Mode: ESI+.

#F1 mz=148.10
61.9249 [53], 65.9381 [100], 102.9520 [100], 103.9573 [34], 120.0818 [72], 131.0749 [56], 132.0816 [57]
Likely inorganic or metal-containing ion. A better scan would help confirm this. Elutes at 15.6 min.

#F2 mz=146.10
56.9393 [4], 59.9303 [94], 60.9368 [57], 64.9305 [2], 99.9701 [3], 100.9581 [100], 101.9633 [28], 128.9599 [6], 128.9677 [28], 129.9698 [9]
Likely inorganic or metal-containing ion. Elutes at 15.6 min.

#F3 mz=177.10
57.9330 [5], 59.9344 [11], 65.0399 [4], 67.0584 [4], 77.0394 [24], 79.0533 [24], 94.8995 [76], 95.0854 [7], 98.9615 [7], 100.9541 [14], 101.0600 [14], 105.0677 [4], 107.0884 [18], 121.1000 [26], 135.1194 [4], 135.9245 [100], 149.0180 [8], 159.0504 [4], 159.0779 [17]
No confident formula. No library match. Elutes at 15.6 min.

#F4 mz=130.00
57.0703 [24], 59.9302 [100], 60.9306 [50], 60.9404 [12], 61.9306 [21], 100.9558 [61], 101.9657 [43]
Likely inorganic or metal-containing ion. Elutes at 15.6 min.

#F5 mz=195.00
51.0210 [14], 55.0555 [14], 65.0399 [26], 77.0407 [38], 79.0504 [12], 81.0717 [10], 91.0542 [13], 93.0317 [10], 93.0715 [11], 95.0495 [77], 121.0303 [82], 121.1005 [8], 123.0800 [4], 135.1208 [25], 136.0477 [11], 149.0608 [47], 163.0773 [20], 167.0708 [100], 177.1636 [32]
No confident formula. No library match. Elutes at 15.6 min.

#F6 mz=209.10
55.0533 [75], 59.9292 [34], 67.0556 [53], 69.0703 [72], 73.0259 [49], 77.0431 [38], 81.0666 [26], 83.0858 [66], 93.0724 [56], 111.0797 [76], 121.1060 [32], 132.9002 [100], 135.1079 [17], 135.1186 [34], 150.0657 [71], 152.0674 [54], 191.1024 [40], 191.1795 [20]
Likely inorganic or metal-containing ion. A better scan would help confirm this. Elutes at 15.6 min.

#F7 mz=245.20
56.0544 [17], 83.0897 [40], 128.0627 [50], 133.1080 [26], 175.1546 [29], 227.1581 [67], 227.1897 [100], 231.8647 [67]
Likely inorganic or metal-containing ion. A better scan would help confirm this. Elutes at 15.6 min.

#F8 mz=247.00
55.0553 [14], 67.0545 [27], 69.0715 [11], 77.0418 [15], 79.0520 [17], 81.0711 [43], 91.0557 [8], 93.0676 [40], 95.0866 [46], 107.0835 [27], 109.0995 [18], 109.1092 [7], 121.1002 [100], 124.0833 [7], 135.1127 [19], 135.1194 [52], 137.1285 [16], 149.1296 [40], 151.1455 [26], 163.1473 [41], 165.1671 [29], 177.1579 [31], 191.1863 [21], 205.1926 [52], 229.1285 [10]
Likely inorganic or metal-containing ion. A better scan would help confirm this. Elutes at 15.6 min.

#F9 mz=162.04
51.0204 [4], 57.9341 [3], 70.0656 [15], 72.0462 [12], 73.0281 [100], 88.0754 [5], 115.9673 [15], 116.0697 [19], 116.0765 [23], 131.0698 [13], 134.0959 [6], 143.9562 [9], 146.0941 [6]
No confident formula. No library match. Elutes at 15.6 min.

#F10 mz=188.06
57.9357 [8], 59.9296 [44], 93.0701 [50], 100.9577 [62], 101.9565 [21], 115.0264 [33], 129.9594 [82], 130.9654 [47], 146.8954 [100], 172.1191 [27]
Likely inorganic or metal-containing ion. A better scan would help confirm this. Elutes at 15.6 min.

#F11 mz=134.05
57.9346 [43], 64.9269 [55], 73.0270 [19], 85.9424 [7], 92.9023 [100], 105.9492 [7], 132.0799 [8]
Likely inorganic or metal-containing ion. Elutes at 15.6 min.

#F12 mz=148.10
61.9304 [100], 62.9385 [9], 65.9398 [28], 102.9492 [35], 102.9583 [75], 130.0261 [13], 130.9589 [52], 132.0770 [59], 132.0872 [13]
Likely inorganic or metal-containing ion. Elutes at 15.6 min.

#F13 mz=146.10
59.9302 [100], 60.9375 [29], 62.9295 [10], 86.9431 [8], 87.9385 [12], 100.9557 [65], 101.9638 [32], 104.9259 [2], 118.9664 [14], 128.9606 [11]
Likely inorganic or metal-containing ion. Elutes at 15.6 min.

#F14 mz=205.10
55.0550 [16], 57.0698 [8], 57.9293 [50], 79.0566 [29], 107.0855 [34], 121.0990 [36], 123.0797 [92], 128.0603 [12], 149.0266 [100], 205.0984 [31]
No confident formula. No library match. Elutes at 15.6 min.

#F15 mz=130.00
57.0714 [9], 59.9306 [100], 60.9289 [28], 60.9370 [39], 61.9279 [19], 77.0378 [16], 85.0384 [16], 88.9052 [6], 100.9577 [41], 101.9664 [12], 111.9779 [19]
Likely inorganic or metal-containing ion. Elutes at 15.6 min.

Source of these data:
Organism or sample type: Mus musculus
MS platform: ABI Sciex 5600 TripleTOF
Sample: genotype: wild type; treatment: untreated control; material: serum; chromatography: Reversed phase; ACQUITY UPLC BEH C18 (100 x 2.1mm,1.7um)
Title: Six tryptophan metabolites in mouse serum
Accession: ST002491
